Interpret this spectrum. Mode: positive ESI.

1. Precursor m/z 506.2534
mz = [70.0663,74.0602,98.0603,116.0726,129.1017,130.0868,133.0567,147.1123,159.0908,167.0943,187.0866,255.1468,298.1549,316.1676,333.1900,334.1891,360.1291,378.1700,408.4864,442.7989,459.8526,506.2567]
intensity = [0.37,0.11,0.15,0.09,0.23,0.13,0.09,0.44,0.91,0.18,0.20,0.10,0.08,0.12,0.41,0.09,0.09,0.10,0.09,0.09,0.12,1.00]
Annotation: Small ions: 147.1123 C6H15N2O2+, 130.0868 C6H12NO2+, 74.0602 C3H8NO+.

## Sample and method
Species: Homo sapiens
Acquired on: 6545 Q-TOF LC/MS
Title: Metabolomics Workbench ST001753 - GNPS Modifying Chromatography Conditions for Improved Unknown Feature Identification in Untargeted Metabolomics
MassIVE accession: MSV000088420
